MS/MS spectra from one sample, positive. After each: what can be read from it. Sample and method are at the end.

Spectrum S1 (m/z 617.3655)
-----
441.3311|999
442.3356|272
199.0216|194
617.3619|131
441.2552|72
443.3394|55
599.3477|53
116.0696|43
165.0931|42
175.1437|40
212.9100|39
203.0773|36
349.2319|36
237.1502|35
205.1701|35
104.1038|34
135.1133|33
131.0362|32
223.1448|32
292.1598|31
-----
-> Tentative composition C33H54NaO9+. A better scan would help confirm this. Observed at 7.1 min.

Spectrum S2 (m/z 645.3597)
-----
469.3274|999 C28H46NaO4+
470.3356|330 C28H47NaO4+•
199.0167|153
645.3571|149 C34H54NaO10+ precursor
471.3311|146
202.0718|110
147.0417|81 C7H8NaO2+
386.2353|73
174.0346|72
242.0895|70
273.1601|66
469.2530|65
590.3702|65
165.1144|63
149.0642|60
276.0655|57
349.2327|57
154.1523|56
467.3336|55 C25H48NaO6+
-----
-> Tentative composition C34H54NaO10+. Observed at 7.2 min.

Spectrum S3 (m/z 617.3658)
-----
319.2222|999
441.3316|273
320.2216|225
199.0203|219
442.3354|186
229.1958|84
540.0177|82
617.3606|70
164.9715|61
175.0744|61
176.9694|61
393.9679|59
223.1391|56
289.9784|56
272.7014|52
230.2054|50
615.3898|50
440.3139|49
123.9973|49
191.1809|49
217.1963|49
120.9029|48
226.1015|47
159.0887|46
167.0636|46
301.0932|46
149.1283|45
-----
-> Tentative composition C33H54NaO9+. A better scan would help confirm this. Observed at 7.3 min.

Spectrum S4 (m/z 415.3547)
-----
151.0749|999 C9H11O2+
191.1064|149 C12H15O2+
177.0913|126 C11H13O2+
152.0779|126
123.0817|95
192.1094|59
95.0855|57 C7H11+
135.1149|38
205.1170|36
190.0994|31
-----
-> Tentative composition C28H47O2+. Likely class: Prenol lipids. Observed at 7.3 min.
Candidates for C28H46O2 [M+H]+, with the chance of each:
CC(C)=CCCC(C)CCCC(C)CCCC1(C)CCc2cc(O)c(C)c(C)c2O1: 0.23
CC(C)=CCCC(C)CCCC(C)CCCC1(C)CCc2c(C)c(O)cc(C)c2O1: 0.13
not listed: 0.64

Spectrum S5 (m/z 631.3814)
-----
455.3499|999 C28H48NaO3+
456.3504|393
199.0216|233 C6H8NaO6+
163.0017|62
181.0076|50
457.3581|48
151.0735|42 C7H12NaO2+
152.0818|36
211.1496|34
456.2530|31
-----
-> Tentative composition C34H56NaO9+. A better scan would help confirm this. Observed at 7.3 min.

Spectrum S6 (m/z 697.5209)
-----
697.5223|999 C37H75N2NaO6P+ precursor
362.1728|61
89.0557|55
279.2295|50 C16H32NaO2+
151.1516|49
433.2962|48
165.0993|44 C7H14N2NaO+
-----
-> Tentatively the lipid PE-Cer 35:1;O2 (C37H75N2O6P, [M+Na]+). Another ion of the same compound would help confirm this. Observed at 7.5 min.

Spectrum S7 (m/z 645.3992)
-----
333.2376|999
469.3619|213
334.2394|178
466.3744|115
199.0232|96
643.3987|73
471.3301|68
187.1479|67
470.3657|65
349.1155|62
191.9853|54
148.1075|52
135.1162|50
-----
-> Tentative composition C35H58NaO9+. A better scan would help confirm this. Observed at 7.7 min.

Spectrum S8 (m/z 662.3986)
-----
662.3982|999 C33H57N3NaO9+ precursor
377.2644|119
309.2391|61
196.1330|37 C11H18NO2+
549.3073|36 C30H45O9+
378.2696|20
197.1384|18
310.2342|16
336.1773|14
214.1438|12 C11H20NO3+
315.2041|10 C17H28N2NaO2+
215.1555|9
377.2078|9 C20H29N2O5+
180.1023|8 C10H14NO2+
529.3372|8
351.2449|8
79.0041|8
659.4636|8
377.1734|7
97.0998|7
407.2049|6
297.1480|6 C19H21O3+
355.2350|6 C20H32N2NaO2+
190.0891|6
235.1295|6
95.0868|6
484.3268|6 C26H46NO7+
367.2068|6 C15H31N2O8+
-----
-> [M+Na]+ of C33H57N3O9; best candidate, uncertain: Enniatin B, CC(C)C1OC(=O)C(C(C)C)N(C)C(=O)C(C(C)C)OC(=O)C(C(C)C)N(C)C(=O)C(C(C)C)OC(=O)C(C(C)C)N(C)C1=O. Observed at 7.7 min.
Candidates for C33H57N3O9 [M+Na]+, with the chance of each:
Enniatin B, CC(C)C1OC(=O)C(C(C)C)N(C)C(=O)C(C(C)C)OC(=O)C(C(C)C)N(C)C(=O)C(C(C)C)OC(=O)C(C(C)C)N(C)C1=O: 0.58
not listed: 0.42

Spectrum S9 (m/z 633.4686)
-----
337.2353|999 C18H34NaO4+
338.2383|280
633.4698|210 C36H66NaO7+ precursor
319.2261|203 C20H31O3+
319.1873|112 C17H28NaO4+
344.1936|79
189.1225|66
348.2914|66
223.1413|57
256.2093|56
548.4011|54
147.1195|53
-----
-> Tentative composition C36H66NaO7+. A better scan would help confirm this. Observed at 8.0 min.

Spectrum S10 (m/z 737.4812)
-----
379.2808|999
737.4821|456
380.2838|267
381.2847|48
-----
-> C40H66N4NaO7+; most likely C40H66N4O7 as [M+Na]+. No structure assigned. Likely class: Polypeptides. Another ion of the same compound would help confirm this. Observed at 8.3 min.

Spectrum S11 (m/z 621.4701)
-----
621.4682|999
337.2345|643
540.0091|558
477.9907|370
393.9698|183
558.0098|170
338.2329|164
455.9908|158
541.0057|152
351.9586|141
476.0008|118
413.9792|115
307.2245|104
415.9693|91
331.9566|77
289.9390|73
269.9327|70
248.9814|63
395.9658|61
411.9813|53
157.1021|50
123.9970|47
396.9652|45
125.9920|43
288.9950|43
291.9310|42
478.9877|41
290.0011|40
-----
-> Tentative composition C35H66NaO7+. A better scan would help confirm this. Much of the strong signal is not assigned to this ion. Observed at 8.4 min.

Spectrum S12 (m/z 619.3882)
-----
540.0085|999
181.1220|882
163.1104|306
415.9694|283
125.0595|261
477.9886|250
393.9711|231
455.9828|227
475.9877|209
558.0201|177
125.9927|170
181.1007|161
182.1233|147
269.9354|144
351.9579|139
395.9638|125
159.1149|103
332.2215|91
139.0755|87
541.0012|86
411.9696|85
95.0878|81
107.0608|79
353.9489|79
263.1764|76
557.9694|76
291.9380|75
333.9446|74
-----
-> Low-mass fragments fit 125.0595 C7H9O2+, 107.0608 C6H7N2+. No formula scored well. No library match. Observed at 9.3 min.

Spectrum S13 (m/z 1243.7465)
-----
366.1396|999 C14H24NO10+
204.0836|303
367.1358|208 C13H23N2O10+
186.0780|56
536.4954|50
451.3656|48
126.0561|47
-----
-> Tentative composition C60H111N2O24+. A better scan would help confirm this. Observed at 9.3 min.
Candidates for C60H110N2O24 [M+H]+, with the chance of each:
GA1 t18:0/16:1, CCCCCCCCCC=CCCCCC(=O)NC(COC1OC(CO)C(OC2OC(CO)C(OC3OC(CO)C(O)C(OC4OC(CO)C(O)C(O)C4O)C3NC(C)=O)C(O)C2O)C(O)C1O)C(O)C(O)CCCCCCCCCCCCCC: 0.11
Gb4Cer t18:0/16:1, CCCCCCC=CCCCCCCCC(=O)NC(COC1OC(CO)C(OC2OC(CO)C(OC3OC(CO)C(O)C(OC4OC(CO)C(O)C(O)C4NC(C)=O)C3O)C(O)C2O)C(O)C1O)C(O)C(O)CCCCCCCCCCCCCC: 0.07
iGb4Cer t18:0/16:1, CCCCCCC=CCCCCCCCC(=O)NC(COC1OC(CO)C(OC2OC(CO)C(O)C(OC3OC(CO)C(O)C(OC4OC(CO)C(O)C(O)C4NC(C)=O)C3O)C2O)C(O)C1O)C(O)C(O)CCCCCCCCCCCCCC: 0.03
not listed: 0.79

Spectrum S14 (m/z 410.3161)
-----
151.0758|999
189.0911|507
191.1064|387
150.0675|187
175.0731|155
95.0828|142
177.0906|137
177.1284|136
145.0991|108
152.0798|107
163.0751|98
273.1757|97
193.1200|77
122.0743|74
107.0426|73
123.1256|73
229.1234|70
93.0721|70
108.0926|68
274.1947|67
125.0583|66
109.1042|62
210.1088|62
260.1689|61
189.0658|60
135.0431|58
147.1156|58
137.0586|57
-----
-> Low-mass fragments fit 151.0758 C9H11O2+. No formula scored well. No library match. Observed at 9.6 min.

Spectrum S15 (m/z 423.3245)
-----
165.0903|999 C10H13O2+
205.1213|167 C13H17O2+
137.0953|126 C9H13O+
149.0940|125
95.0871|123
166.0957|115
107.0855|111 C8H11+
136.0861|103
191.1070|97 C12H15O2+
109.1018|77 C8H13+
173.0912|71
185.0941|68
175.0691|57
145.1041|51
202.0955|51
93.0721|49
81.0737|48
131.0834|48
121.1050|44
179.1005|44
147.1104|42
119.0848|42 C9H11+
203.1099|41
175.1512|41
78.0475|39
217.1157|38
229.1253|37
144.0911|37
-----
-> Tentative composition C29H43O2+. Observed at 9.8 min.

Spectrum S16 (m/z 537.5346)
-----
282.2777|999 C18H36NO+
283.2804|225
281.2934|120
299.3073|116
318.7824|42
284.2869|40
232.9939|39
221.2363|38
365.1614|33
-----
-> C34H69N2O2+; most likely C34H68N2O2 as [M+H]+. No structure assigned. A better scan would help confirm this. Observed at 10.2 min.
Candidates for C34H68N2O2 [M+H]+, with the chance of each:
N-[2-(hexadecanoylamino)ethyl]hexadecanamide, CCCCCCCCCCCCCCCC(=O)NCCNC(=O)CCCCCCCCCCCCCCC: 0.45
not listed: 0.55

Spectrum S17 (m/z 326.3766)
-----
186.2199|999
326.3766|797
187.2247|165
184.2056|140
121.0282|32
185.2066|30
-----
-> Tentative composition C22H48N+. A better scan would help confirm this. Observed at 11.1 min.

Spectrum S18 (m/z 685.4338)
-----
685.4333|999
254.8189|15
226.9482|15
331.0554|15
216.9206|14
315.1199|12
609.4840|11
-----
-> The ion is C42H63NaO4P+. Another ion of the same compound would help confirm this. Observed at 11.7 min.

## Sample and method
Organism or sample type: Mus musculus
Acquired on: maXis
Preparation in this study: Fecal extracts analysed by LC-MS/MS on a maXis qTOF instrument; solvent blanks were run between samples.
Method: maXis qTOF, LC-MS/MS
Material: feces
Treatment: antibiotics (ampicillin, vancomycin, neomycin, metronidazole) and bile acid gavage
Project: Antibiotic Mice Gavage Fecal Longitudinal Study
